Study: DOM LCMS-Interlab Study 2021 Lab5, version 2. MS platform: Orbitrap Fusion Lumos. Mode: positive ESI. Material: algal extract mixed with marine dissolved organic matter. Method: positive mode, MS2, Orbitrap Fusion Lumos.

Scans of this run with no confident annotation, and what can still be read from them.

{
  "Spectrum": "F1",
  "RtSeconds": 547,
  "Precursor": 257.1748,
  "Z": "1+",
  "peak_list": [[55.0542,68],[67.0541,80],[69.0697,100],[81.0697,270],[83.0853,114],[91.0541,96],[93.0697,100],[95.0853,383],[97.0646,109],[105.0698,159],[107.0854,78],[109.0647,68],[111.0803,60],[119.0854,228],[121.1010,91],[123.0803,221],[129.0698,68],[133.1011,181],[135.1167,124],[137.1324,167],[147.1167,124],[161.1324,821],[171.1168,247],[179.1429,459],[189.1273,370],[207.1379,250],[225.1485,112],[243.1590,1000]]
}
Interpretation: Tentatively the lipid FA 13:2;O2 methyl ester (C14H24O4, [M+H]+).
Peaks:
- 55.0542: C4H7+
- 67.0541: C5H7+ (C9H18O4 lost)
- 69.0697: C5H9+ (C9H16O4 lost)
- 81.0697: C6H9+ (C8H16O4 lost)
- 83.0853: C6H11+ (C8H14O4 lost)
- 91.0541: C7H7+ (C7H18O4 lost)
- 93.0697: C7H9+ (C7H16O4 lost)
- 95.0853: C7H11+ (C7H14O4 lost)
- 97.0646: C6H9O+ (C8H16O3 lost)
- 105.0698: C8H9+ (C6H16O4 lost)
- 107.0854: C8H11+ (C6H14O4 lost)
- 109.0647: C7H9O+ (C7H16O3 lost)
- 111.0803: C7H11O+ (C7H14O3 lost)
- 119.0854: C9H11+ (C5H14O4 lost)
- 121.1010: C9H13+ (C5H12O4 lost)
- 123.0803: C8H11O+ (C6H14O3 lost)
- 129.0698: C10H9+ (C4H16O4 lost)
- 133.1011: C10H13+ (C4H12O4 lost)
- 135.1167: C10H15+ (C4H10O4 lost)
- 137.1324: C10H17+ (C4H8O4 lost)
- 147.1167: C11H15+ (C3H10O4 lost)
- 161.1324: C12H17+ (C2H8O4 lost)
- 171.1168: C13H15+ (CH10O4 lost)
- 179.1429: C12H19O+ (C2H6O3 lost)
- 189.1273: C13H17O+ (CH8O3 lost)
- 207.1379: C13H19O2+ (CH6O2 lost)
- 225.1485: C13H21O3+ (CH4O lost)
- 243.1590: C13H23O4+ (CH2 lost)

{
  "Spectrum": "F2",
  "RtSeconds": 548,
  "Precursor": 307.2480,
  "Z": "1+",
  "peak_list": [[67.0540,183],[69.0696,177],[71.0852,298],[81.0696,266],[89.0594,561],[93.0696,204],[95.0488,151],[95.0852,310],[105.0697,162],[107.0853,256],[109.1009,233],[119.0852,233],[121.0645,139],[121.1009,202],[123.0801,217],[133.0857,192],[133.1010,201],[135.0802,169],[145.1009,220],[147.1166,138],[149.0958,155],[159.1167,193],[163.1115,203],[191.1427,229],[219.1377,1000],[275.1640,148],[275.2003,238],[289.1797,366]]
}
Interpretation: Likely formula C16H34O5 ([M+H]+, ion C16H35O5+). A better scan would help confirm this.
Peaks:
- 67.0540: C5H7+
- 69.0696: C5H9+
- 71.0852: C5H11+
- 81.0696: C6H9+
- 89.0594: C4H9O2+
- 93.0696: C7H9+
- 95.0488: C6H7O+
- 95.0852: C7H11+
- 105.0697: C8H9+
- 107.0853: C8H11+
- 109.1009: C8H13+ (C8H22O5 lost)
- 119.0852: C9H11+ (C7H24O5 lost)
- 121.0645: C8H9O+ (C8H26O4 lost)
- 121.1009: C9H13+ (C7H22O5 lost)
- 123.0801: C8H11O+ (C8H24O4 lost)
- 133.0857: C6H13O3+ (C10H22O2 lost)
- 133.1010: C10H13+ (C6H22O5 lost)
- 135.0802: C9H11O+ (C7H24O4 lost)
- 145.1009: C11H13+ (C5H22O5 lost)
- 147.1166: C11H15+ (C5H20O5 lost)
- 149.0958: C10H13O+ (C6H22O4 lost)
- 159.1167: C12H15+ (C4H20O5 lost)
- 163.1115: C11H15O+ (C5H20O4 lost)
- 191.1427: C13H19O+ (C3H16O4 lost)

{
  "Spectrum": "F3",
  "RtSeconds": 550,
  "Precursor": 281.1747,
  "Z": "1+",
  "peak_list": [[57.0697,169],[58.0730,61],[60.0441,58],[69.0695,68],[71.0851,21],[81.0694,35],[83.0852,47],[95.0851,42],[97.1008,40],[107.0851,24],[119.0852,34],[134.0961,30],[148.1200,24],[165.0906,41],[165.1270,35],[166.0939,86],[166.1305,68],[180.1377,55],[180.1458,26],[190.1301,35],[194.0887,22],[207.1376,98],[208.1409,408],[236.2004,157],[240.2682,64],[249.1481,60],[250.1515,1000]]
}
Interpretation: Best ion formula, uncertain: C16H25O4+. Some main peaks are unassigned, so the spectrum may be mixed.

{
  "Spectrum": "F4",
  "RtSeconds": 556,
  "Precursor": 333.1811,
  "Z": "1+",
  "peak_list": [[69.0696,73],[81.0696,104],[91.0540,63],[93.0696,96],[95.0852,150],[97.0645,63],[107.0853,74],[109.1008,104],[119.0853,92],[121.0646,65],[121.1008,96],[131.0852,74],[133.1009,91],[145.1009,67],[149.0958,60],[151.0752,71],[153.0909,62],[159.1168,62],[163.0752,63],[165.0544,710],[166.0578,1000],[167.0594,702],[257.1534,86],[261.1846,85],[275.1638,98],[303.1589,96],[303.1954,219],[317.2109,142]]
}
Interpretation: Best ion formula, uncertain: C18H25N2O4+. A better scan would help confirm this.
Peaks:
- 69.0696: C5H9+
- 81.0696: C6H9+
- 91.0540: C7H7+
- 93.0696: C7H9+
- 95.0852: C7H11+
- 97.0645: C6H9O+
- 107.0853: C8H11+
- 109.1008: C8H13+
- 119.0853: C9H11+
- 121.0646: C8H9O+
- 121.1008: C9H13+
- 131.0852: C10H11+
- 133.1009: C10H13+
- 145.1009: C11H13+ (C7H12N2O4 lost)
- 149.0958: C10H13O+ (C8H12N2O3 lost)
- 151.0752: C9H11O2+ (C9H14N2O2 lost)
- 153.0909: C9H13O2+ (C9H12N2O2 lost)
- 159.1168: C12H15+ (C6H10N2O4 lost)
- 163.0752: C10H11O2+ (C8H14N2O2 lost)
- 165.0544: C9H9O3+ (C9H16N2O lost)
- 167.0594: C11H7N2+ (C7H18O4 lost)
- 257.1534: C17H21O2+ (CH4N2O2 lost)
- 261.1846: C17H25O2+ (CN2O2 lost)
- 275.1638: C17H23O3+ (CH2N2O lost)

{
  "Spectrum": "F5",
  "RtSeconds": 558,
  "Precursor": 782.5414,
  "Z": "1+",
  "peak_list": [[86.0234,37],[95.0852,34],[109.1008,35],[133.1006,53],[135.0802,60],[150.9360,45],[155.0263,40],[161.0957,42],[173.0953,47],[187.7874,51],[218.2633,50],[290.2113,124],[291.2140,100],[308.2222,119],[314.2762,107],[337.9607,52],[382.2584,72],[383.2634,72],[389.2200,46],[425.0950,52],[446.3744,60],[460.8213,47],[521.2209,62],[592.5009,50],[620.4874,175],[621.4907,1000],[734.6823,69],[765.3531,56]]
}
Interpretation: Best ion formula, uncertain: C43H76NO11+.
Peaks:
- 133.1006: C10H13+
- 135.0802: C9H11O+
- 161.0957: C11H13O+
- 173.0953: C12H13O+
- 290.2113: C18H28NO2+
- 308.2222: C18H30NO3+
- 382.2584: C21H36NO5+
- 383.2634: C18H39O8+
- 620.4874: C37H66NO6+ (C6H10O5 lost)
- 621.4907: C34H69O9+ (C9H7NO2 lost)

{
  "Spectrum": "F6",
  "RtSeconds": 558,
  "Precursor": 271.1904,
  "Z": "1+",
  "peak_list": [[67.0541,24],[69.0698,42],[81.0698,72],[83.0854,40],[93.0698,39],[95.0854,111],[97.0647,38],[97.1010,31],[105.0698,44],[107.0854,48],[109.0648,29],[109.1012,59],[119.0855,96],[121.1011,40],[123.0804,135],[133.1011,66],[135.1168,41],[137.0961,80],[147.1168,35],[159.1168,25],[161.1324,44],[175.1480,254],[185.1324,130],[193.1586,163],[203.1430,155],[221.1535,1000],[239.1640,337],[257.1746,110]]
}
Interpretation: Tentatively the lipid FA 14:2;O2 methyl ester (C15H26O4, [M+H]+).
Peaks:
- 69.0698: C5H9+
- 81.0698: C6H9+ (C9H18O4 lost)
- 83.0854: C6H11+ (C9H16O4 lost)
- 95.0854: C7H11+ (C8H16O4 lost)
- 105.0698: C8H9+ (C7H18O4 lost)
- 107.0854: C8H11+ (C7H16O4 lost)
- 109.1012: C8H13+ (C7H14O4 lost)
- 119.0855: C9H11+ (C6H16O4 lost)
- 123.0804: C8H11O+ (C7H16O3 lost)
- 133.1011: C10H13+ (C5H14O4 lost)
- 135.1168: C10H15+ (C5H12O4 lost)
- 137.0961: C9H13O+ (C6H14O3 lost)
- 161.1324: C12H17+ (C3H10O4 lost)
- 175.1480: C13H19+ (C2H8O4 lost)
- 185.1324: C14H17+ (CH10O4 lost)
- 193.1586: C13H21O+ (C2H6O3 lost)
- 203.1430: C14H19O+ (CH8O3 lost)
- 221.1535: C14H21O2+ (CH6O2 lost)
- 239.1640: C14H23O3+ (CH4O lost)
- 257.1746: C14H25O4+ (CH2 lost)

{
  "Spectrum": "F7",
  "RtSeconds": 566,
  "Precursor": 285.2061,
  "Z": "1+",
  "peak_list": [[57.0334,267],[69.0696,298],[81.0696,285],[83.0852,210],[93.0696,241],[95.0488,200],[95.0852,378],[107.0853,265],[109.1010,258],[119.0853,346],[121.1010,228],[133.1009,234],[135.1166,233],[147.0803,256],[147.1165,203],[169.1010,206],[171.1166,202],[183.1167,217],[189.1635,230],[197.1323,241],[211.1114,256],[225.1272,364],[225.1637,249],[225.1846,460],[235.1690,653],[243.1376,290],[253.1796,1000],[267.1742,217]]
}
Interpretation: Likely formula C16H28O4 ([M+H]+, ion C16H29O4+).
Peaks:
- 57.0334: C3H5O+
- 69.0696: C5H9+
- 81.0696: C6H9+
- 83.0852: C6H11+
- 93.0696: C7H9+ (C9H20O4 lost)
- 95.0488: C6H7O+ (C10H22O3 lost)
- 95.0852: C7H11+ (C9H18O4 lost)
- 107.0853: C8H11+ (C8H18O4 lost)
- 109.1010: C8H13+ (C8H16O4 lost)
- 119.0853: C9H11+ (C7H18O4 lost)
- 121.1010: C9H13+ (C7H16O4 lost)
- 133.1009: C10H13+ (C6H16O4 lost)
- 135.1166: C10H15+ (C6H14O4 lost)
- 147.0803: C10H11O+ (C6H18O3 lost)
- 147.1165: C11H15+ (C5H14O4 lost)
- 169.1010: C13H13+ (C3H16O4 lost)
- 171.1166: C13H15+ (C3H14O4 lost)
- 183.1167: C14H15+ (C2H14O4 lost)
- 189.1635: C14H21+ (C2H8O4 lost)
- 197.1323: C15H17+ (CH12O4 lost)
- 225.1846: C14H25O2+ (C2H4O2 lost)
- 235.1690: C15H23O2+ (CH6O2 lost)
- 253.1796: C15H25O3+ (CH4O lost)

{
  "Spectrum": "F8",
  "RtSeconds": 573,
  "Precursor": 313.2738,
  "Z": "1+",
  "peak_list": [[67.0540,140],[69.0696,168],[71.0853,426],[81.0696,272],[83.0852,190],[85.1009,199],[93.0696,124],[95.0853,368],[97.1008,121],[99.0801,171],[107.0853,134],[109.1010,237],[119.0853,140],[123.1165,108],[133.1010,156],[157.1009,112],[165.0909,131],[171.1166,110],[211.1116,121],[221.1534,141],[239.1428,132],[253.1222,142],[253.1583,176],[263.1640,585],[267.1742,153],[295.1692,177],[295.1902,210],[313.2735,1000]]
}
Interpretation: Composition C19H37O3+; not identified further.
Peaks:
- 67.0540: C5H7+
- 69.0696: C5H9+
- 71.0853: C5H11+
- 81.0696: C6H9+
- 83.0852: C6H11+
- 85.1009: C6H13+
- 93.0696: C7H9+
- 95.0853: C7H11+
- 97.1008: C7H13+
- 99.0801: C6H11O+
- 107.0853: C8H11+
- 109.1010: C8H13+
- 119.0853: C9H11+ (C10H26O3 lost)
- 123.1165: C9H15+ (C10H22O3 lost)
- 133.1010: C10H13+ (C9H24O3 lost)
- 313.2735: C19H37O3+ precursor

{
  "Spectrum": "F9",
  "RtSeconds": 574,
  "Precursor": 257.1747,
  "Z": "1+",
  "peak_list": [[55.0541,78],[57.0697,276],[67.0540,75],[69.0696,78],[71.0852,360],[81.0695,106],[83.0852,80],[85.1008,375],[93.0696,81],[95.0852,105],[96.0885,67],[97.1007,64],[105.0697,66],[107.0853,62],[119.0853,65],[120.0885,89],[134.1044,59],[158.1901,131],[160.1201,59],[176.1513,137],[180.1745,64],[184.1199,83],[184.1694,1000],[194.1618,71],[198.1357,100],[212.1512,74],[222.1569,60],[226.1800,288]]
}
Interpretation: Composition C14H25O4+; not identified further. A better scan would help confirm this. Some main peaks are unassigned, so the spectrum may be mixed.

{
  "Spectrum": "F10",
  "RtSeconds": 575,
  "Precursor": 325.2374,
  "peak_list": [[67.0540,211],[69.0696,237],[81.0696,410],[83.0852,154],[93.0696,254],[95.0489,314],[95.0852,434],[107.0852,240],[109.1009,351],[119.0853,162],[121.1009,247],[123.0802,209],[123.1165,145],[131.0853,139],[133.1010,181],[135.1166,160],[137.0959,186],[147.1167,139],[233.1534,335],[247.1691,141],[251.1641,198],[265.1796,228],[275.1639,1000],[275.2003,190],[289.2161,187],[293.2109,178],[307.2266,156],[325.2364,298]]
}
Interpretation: Composition C19H33O4+; not identified further.
Peaks:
- 67.0540: C5H7+
- 69.0696: C5H9+
- 81.0696: C6H9+
- 83.0852: C6H11+
- 93.0696: C7H9+
- 95.0489: C6H7O+
- 95.0852: C7H11+
- 107.0852: C8H11+
- 109.1009: C8H13+
- 119.0853: C9H11+
- 121.1009: C9H13+
- 123.0802: C8H11O+
- 123.1165: C9H15+
- 131.0853: C10H11+ (C9H22O4 lost)
- 133.1010: C10H13+ (C9H20O4 lost)
- 135.1166: C10H15+ (C9H18O4 lost)
- 137.0959: C9H13O+ (C10H20O3 lost)
- 147.1167: C11H15+ (C8H18O4 lost)
- 247.1691: C16H23O2+ (C3H10O2 lost)
- 251.1641: C15H23O3+ (C4H10O lost)
- 265.1796: C16H25O3+ (C3H8O lost)
- 275.2003: C18H27O2+ (CH6O2 lost)
- 289.2161: C19H29O2+ (2 H2O lost)
- 293.2109: C18H29O3+ (CH4O lost)
- 307.2266: C19H31O3+ (H2O lost)
- 325.2364: C19H33O4+ precursor

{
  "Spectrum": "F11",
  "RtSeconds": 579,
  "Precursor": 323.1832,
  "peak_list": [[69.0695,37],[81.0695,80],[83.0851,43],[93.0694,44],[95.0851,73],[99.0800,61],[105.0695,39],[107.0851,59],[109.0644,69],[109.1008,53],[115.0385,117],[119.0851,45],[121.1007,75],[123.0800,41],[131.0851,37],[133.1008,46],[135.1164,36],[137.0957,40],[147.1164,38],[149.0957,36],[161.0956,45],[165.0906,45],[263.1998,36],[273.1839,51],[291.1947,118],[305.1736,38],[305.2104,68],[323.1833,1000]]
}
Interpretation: Likely formula C16H28O5 ([M+Na]+, ion C16H28NaO5+).
Peaks:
- 69.0695: C5H9+
- 81.0695: C6H9+
- 83.0851: C6H11+
- 93.0694: C7H9+
- 95.0851: C7H11+
- 99.0800: C6H11O+
- 105.0695: C8H9+
- 107.0851: C8H11+
- 109.0644: C7H9O+
- 109.1008: C8H13+
- 115.0385: C5H7O3+
- 119.0851: C9H11+
- 121.1007: C9H13+
- 123.0800: C8H11O+
- 131.0851: C10H11+ (C6H17NaO5 lost)
- 133.1008: C10H13+ (C6H15NaO5 lost)
- 135.1164: C10H15+ (C6H13NaO5 lost)
- 137.0957: C9H13O+ (C7H15NaO4 lost)
- 147.1164: C11H15+ (C5H13NaO5 lost)
- 149.0957: C10H13O+ (C6H15NaO4 lost)
- 161.0956: C11H13O+ (C5H15NaO4 lost)
- 165.0906: C10H13O2+ (C6H15NaO3 lost)
- 323.1833: C16H28NaO5+ precursor

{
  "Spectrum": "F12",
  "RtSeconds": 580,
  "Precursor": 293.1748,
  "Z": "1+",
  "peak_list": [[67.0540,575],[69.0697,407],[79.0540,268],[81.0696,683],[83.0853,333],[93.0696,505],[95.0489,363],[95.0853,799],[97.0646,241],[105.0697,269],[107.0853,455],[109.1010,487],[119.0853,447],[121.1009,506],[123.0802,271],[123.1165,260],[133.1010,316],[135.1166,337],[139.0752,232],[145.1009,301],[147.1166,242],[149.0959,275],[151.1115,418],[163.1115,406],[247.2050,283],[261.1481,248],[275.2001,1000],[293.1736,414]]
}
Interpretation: Composition C17H25O4+; not identified further. A better scan would help confirm this.
Peaks:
- 67.0540: C5H7+
- 69.0697: C5H9+
- 79.0540: C6H7+
- 81.0696: C6H9+
- 83.0853: C6H11+
- 93.0696: C7H9+
- 95.0489: C6H7O+ (C11H18O3 lost)
- 95.0853: C7H11+ (C10H14O4 lost)
- 97.0646: C6H9O+ (C11H16O3 lost)
- 105.0697: C8H9+ (C9H16O4 lost)
- 107.0853: C8H11+ (C9H14O4 lost)
- 109.1010: C8H13+ (C9H12O4 lost)
- 119.0853: C9H11+ (C8H14O4 lost)
- 121.1009: C9H13+ (C8H12O4 lost)
- 123.0802: C8H11O+ (C9H14O3 lost)
- 123.1165: C9H15+ (C8H10O4 lost)
- 133.1010: C10H13+ (C7H12O4 lost)
- 135.1166: C10H15+ (C7H10O4 lost)
- 139.0752: C8H11O2+ (C9H14O2 lost)
- 145.1009: C11H13+ (C6H12O4 lost)
- 147.1166: C11H15+ (C6H10O4 lost)
- 149.0959: C10H13O+ (C7H12O3 lost)
- 151.1115: C10H15O+ (C7H10O3 lost)
- 163.1115: C11H15O+ (C6H10O3 lost)
- 261.1481: C16H21O3+ (CH4O lost)
- 293.1736: C17H25O4+ precursor

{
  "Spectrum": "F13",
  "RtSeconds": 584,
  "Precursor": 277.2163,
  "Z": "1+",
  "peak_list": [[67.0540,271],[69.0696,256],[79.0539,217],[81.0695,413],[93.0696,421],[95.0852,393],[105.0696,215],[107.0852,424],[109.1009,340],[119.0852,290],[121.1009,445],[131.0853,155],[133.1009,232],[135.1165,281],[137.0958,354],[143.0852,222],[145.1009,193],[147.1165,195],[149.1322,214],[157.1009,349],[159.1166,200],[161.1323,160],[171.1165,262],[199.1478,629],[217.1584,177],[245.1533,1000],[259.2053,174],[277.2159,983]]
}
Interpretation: Composition C18H29O2+; not identified further.
Peaks:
- 67.0540: C5H7+
- 69.0696: C5H9+
- 79.0539: C6H7+ (C12H22O2 lost)
- 81.0695: C6H9+ (C12H20O2 lost)
- 93.0696: C7H9+ (C11H20O2 lost)
- 95.0852: C7H11+ (C11H18O2 lost)
- 105.0696: C8H9+ (C10H20O2 lost)
- 107.0852: C8H11+ (C10H18O2 lost)
- 109.1009: C8H13+ (C10H16O2 lost)
- 119.0852: C9H11+ (C9H18O2 lost)
- 121.1009: C9H13+ (C9H16O2 lost)
- 131.0853: C10H11+ (C8H18O2 lost)
- 133.1009: C10H13+ (C8H16O2 lost)
- 135.1165: C10H15+ (C8H14O2 lost)
- 137.0958: C9H13O+ (C9H16O lost)
- 143.0852: C11H11+ (C7H18O2 lost)
- 145.1009: C11H13+ (C7H16O2 lost)
- 147.1165: C11H15+ (C7H14O2 lost)
- 149.1322: C11H17+ (C7H12O2 lost)
- 159.1166: C12H15+ (C6H14O2 lost)
- 161.1323: C12H17+ (C6H12O2 lost)
- 199.1478: C15H19+ (C3H10O2 lost)
- 217.1584: C15H21O+ (C3H8O lost)
- 259.2053: C18H27O+ (H2O lost)
- 277.2159: C18H29O2+ precursor

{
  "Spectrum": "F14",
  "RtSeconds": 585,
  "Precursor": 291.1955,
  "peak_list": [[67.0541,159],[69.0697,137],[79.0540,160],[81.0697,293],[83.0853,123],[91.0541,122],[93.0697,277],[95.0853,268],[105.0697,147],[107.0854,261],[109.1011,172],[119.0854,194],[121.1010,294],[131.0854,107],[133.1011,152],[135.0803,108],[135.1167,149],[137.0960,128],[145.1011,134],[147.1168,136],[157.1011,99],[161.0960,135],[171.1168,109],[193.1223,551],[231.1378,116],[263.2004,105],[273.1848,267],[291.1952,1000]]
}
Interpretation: Composition C18H27O3+; not identified further. A better scan would help confirm this.
Peaks:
- 67.0541: C5H7+
- 69.0697: C5H9+
- 79.0540: C6H7+
- 81.0697: C6H9+
- 83.0853: C6H11+
- 91.0541: C7H7+
- 93.0697: C7H9+ (C11H18O3 lost)
- 95.0853: C7H11+ (C11H16O3 lost)
- 105.0697: C8H9+ (C10H18O3 lost)
- 107.0854: C8H11+ (C10H16O3 lost)
- 109.1011: C8H13+ (C10H14O3 lost)
- 119.0854: C9H11+ (C9H16O3 lost)
- 121.1010: C9H13+ (C9H14O3 lost)
- 131.0854: C10H11+ (C8H16O3 lost)
- 133.1011: C10H13+ (C8H14O3 lost)
- 135.0803: C9H11O+ (C9H16O2 lost)
- 135.1167: C10H15+ (C8H12O3 lost)
- 137.0960: C9H13O+ (C9H14O2 lost)
- 145.1011: C11H13+ (C7H14O3 lost)
- 147.1168: C11H15+ (C7H12O3 lost)
- 157.1011: C12H13+ (C6H14O3 lost)
- 161.0960: C11H13O+ (C7H14O2 lost)
- 171.1168: C13H15+ (C5H12O3 lost)
- 193.1223: C12H17O2+ (C6H10O lost)
- 231.1378: C15H19O2+ (C3H8O lost)
- 263.2004: C17H27O2+ (CO lost)
- 273.1848: C18H25O2+ (H2O lost)
- 291.1952: C18H27O3+ precursor

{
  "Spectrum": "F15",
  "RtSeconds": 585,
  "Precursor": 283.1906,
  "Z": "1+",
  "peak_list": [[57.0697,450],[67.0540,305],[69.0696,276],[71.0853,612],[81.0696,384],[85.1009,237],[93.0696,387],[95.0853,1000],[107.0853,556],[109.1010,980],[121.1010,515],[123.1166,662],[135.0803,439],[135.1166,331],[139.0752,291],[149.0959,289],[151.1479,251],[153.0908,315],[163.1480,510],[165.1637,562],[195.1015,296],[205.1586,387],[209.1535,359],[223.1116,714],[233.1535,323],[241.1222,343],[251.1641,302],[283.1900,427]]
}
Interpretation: Likely formula C16H26O4 ([M+H]+, ion C16H27O4+).
Peaks:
- 57.0697: C4H9+
- 67.0540: C5H7+
- 69.0696: C5H9+
- 71.0853: C5H11+
- 81.0696: C6H9+
- 85.1009: C6H13+ (C10H14O4 lost)
- 93.0696: C7H9+ (C9H18O4 lost)
- 95.0853: C7H11+ (C9H16O4 lost)
- 107.0853: C8H11+ (C8H16O4 lost)
- 109.1010: C8H13+ (C8H14O4 lost)
- 121.1010: C9H13+ (C7H14O4 lost)
- 123.1166: C9H15+ (C7H12O4 lost)
- 135.0803: C9H11O+ (C7H16O3 lost)
- 135.1166: C10H15+ (C6H12O4 lost)
- 139.0752: C8H11O2+ (C8H16O2 lost)
- 149.0959: C10H13O+ (C6H14O3 lost)
- 151.1479: C11H19+ (C5H8O4 lost)
- 153.0908: C9H13O2+ (C7H14O2 lost)
- 163.1480: C12H19+ (C4H8O4 lost)
- 165.1637: C12H21+ (C4H6O4 lost)
- 195.1015: C11H15O3+ (C5H12O lost)
- 205.1586: C14H21O+ (C2H6O3 lost)
- 209.1535: C13H21O2+ (C3H6O2 lost)
- 233.1535: C15H21O2+ (CH6O2 lost)
- 251.1641: C15H23O3+ (CH4O lost)
- 283.1900: C16H27O4+ precursor
